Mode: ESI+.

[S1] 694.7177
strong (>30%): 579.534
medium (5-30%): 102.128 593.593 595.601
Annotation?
Likely inorganic or metal-containing ion. This scan alone may not settle the call. Confidence 0.78. Elutes at 8.2 min.

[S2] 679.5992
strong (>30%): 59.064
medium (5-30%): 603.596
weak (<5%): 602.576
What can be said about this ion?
The ion is C41H79N2O5+. This ion alone may not settle the call. Elutes at 8.0 min.

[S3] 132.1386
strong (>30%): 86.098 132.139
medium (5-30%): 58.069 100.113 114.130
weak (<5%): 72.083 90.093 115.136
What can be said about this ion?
The ion is C7H18NO+. This scan alone may not settle the call. Elutes at 8.0 min.

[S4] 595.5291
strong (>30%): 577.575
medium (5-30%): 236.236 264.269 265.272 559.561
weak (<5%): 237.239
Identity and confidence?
Ion formula probably C37H71O5+. Some main peaks are unassigned, so the spectrum may be mixed. Elutes at 8.0 min.

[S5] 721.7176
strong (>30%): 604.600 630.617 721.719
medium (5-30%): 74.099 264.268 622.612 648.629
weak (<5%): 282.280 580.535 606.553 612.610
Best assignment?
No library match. Ranked ion formulas (unconfirmed): C46H93N2O3+ 0.31. Elutes at 8.4 min.

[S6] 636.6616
strong (>30%): 636.666 [C42H86NO2+ (precursor)]
medium (5-30%): 268.300 [C18H38N+] 368.389 [C24H50NO+] 618.654 [C42H84NO+]
weak (<5%): 286.311 [C18H40NO+]
What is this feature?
Tentatively N-[(2S,3R)-3-hydroxyoctadecan-2-yl]tetracosanamide, CCCCCCCCCCCCCCCCCCCCCCCC(=O)NC(C)C(O)CCCCCCCCCCCCCCC or a related isomer (C42H85NO2, [M+H]+). Confidence 0.53. Elutes at 9.3 min.
Possible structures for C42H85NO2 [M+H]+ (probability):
  N-[(2S,3R)-3-hydroxyoctadecan-2-yl]tetracosanamide, CCCCCCCCCCCCCCCCCCCCCCCC(=O)NC(C)C(O)CCCCCCCCCCCCCCC, p=0.53
  N-(1-hydroxyoctadecan-2-yl)tetracosanamide, CCCCCCCCCCCCCCCCCCCCCCCC(=O)NC(CO)CCCCCCCCCCCCCCCC, p=0.05
  not listed, p=0.42

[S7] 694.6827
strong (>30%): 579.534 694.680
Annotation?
Likely inorganic or metal-containing ion. Confidence 0.80. Elutes at 8.7 min.

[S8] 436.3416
strong (>30%): 149.022 [C8H5O3+] 391.286 [C24H39O4+] 419.308 436.339 [C26H46NO4+ (precursor)]
medium (5-30%): 167.038 275.167 419.388
weak (<5%): 71.086 [C5H11+] 167.019
What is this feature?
Ion formula probably C26H46NO4+. This spectrum alone may not be enough to confirm it. Confidence 0.66. Elutes at 8.1 min.

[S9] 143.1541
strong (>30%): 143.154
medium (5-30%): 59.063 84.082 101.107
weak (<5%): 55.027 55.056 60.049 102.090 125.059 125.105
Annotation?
Ion formula probably C8H19N2+. This ion alone may not settle the call. Elutes at 8.1 min.

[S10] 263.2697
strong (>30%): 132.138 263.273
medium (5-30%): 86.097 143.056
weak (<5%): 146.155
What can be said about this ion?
The ion at 132.138 would be the monomer if this is a proton-bound dimer. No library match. No formula scored well. Small ions: 132.138 C7H18NO+. Elutes at 8.4 min.

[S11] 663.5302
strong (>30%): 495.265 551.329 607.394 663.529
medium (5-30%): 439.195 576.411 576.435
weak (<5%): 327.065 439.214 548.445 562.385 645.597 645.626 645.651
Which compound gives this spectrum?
The ion is C39H76KO5+. This ion alone may not settle the call. Elutes at 8.8 min.

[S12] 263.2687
strong (>30%): 132.138 [C7H18NO+] 263.267 [C14H35N2O2+ (precursor)]
medium (5-30%): 86.097 [C5H12N+] 143.056 203.114
weak (<5%): 101.009 143.023
What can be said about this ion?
Ion formula probably C14H35N2O2+. This ion alone may not settle the call. Confidence 0.72. Elutes at 8.0 min.

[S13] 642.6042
strong (>30%): 607.566 [C39H75O4+]
medium (5-30%): 341.305 [C21H41O3+] 642.602 [C39H80NO5+ (precursor)]
What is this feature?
Ion formula probably C39H80NO5+. Elutes at 8.8 min.

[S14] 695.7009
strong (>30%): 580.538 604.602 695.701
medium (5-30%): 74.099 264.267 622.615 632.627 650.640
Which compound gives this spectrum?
Likely inorganic or metal-containing ion. Confidence 0.80. Elutes at 8.4 min.

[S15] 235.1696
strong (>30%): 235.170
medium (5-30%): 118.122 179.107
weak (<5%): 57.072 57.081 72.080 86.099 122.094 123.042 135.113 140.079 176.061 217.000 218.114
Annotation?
Likely formula C15H22O2 ([M+H]+, ion C15H23O2+). Elutes at 8.4 min.

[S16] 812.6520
strong (>30%): 812.653 [C47H91NO7P+ (precursor)]
medium (5-30%): 339.289 [C21H39O3+] 474.370 [C26H53NO4P+] 671.632 [C45H83O3+]
weak (<5%): 311.259 [C19H35O3+] 313.274 [C19H37O3+] 365.303 [C23H41O3+] 393.336 [C25H45O3+] 420.326 421.367 [C27H49O3+] 462.299 [C23H45NO6P+] 500.387 [C28H55NO4P+] 502.399 [C28H57NO4P+] 794.647
What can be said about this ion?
A weak lead: PE O-42:3, C47H90NO7P, [M+H]+. Confidence 0.56. Elutes at 8.6 min.

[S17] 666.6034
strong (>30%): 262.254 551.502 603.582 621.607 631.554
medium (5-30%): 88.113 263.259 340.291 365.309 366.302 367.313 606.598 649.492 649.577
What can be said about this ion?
Ion formula probably C41H80NO5+. Elutes at 8.0 min.

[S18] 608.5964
strong (>30%): 590.587 [C39H76NO2+] 608.596 [C39H78NO3+ (precursor)]
medium (5-30%): 236.236 [C16H30N+] 250.253 [C17H32N+] 264.269 [C18H34N+] 572.576 [C39H74NO+]
Identity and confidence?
A weak lead: Cer 39:1;O2, C39H77NO3, [M+H]+. Confidence 0.61. Elutes at 8.2 min.

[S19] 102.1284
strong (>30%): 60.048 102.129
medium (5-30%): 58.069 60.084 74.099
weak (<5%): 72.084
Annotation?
Ion formula probably C6H16N+. Elutes at 8.3 min.

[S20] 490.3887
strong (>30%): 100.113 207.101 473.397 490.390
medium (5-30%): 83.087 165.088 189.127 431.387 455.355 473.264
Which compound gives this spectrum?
Ion formula probably C30H52NO4+. This spectrum alone may not be enough to confirm it. Elutes at 8.0 min.

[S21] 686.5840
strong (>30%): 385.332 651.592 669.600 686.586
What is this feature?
Ion formula probably C42H81KNO3+. This ion alone may not settle the call. Elutes at 8.4 min.

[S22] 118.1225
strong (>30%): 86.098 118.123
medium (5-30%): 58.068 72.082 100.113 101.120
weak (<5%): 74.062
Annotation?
Ion formula probably C6H16NO+. This spectrum alone may not be enough to confirm it. Elutes at 8.3 min.

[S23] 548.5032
strong (>30%): 149.059 [C9H9O2+] 419.351 [C27H47O3+] 475.414 [C31H55O3+] 548.504 [C35H66NO3+ (precursor)]
medium (5-30%): 107.049 [C7H7O+] 163.110 167.069 531.478 [C35H63O3+]
Which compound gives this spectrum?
[M+NH4]+ of C35H62O3; probably Irganox 1076, CCCCCCCCCCCCCCCCCCOC(=O)CCc1cc(C(C)(C)C)c(O)c(C(C)(C)C)c1 or a near isomer. Confidence 0.87. Elutes at 8.1 min.
Possible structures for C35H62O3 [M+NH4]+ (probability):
  Irganox 1076, CCCCCCCCCCCCCCCCCCOC(=O)CCc1cc(C(C)(C)C)c(O)c(C(C)(C)C)c1, p=0.39
  octadecyl 3-(2,3-ditert-butyl-4-hydroxyphenyl)propanoate, CCCCCCCCCCCCCCCCCCOC(=O)CCc1ccc(O)c(C(C)(C)C)c1C(C)(C)C, p=0.03
  not listed, p=0.58

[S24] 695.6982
strong (>30%): 580.536 632.632 [C42H82NO2+] 650.644 [C42H84NO3+]
medium (5-30%): 264.266 614.622 [C42H80NO+] 660.600 695.702 [C44H91N2O3+ (precursor)]
Which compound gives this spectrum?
Ion formula probably C44H91N2O3+. Confidence 0.69. Elutes at 8.9 min.

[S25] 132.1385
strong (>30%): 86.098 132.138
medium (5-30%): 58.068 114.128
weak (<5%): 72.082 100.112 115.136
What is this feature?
Ion formula probably C7H18NO+. This spectrum alone may not be enough to confirm it. Elutes at 8.3 min.

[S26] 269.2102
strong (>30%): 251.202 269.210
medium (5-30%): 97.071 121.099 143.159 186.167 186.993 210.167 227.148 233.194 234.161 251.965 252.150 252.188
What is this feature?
Ion formula probably C16H29O3+. Elutes at 8.3 min.

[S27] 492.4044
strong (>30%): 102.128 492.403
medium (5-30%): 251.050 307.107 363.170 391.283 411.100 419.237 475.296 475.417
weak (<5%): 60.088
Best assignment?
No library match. Ranked ion formulas (unconfirmed): C30H54NO4+ 0.16. Small ions: 102.128 C6H16N+. Elutes at 8.3 min.

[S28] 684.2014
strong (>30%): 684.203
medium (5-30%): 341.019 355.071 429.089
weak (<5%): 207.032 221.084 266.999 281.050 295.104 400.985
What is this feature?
Likely siloxane background ion. Confidence 0.95. Elutes at 8.0 min.

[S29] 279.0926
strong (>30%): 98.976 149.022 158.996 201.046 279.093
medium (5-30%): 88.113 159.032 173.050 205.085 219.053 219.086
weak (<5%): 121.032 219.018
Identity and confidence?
The ion is C18H16OP+. Some main peaks are unassigned, so the spectrum may be mixed. Elutes at 8.3 min.

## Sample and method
Species: Homo sapiens
Material: cultured cells
Genotype: ACADM knockdown (shACADM4)
Strain: GSC 8-11
Title: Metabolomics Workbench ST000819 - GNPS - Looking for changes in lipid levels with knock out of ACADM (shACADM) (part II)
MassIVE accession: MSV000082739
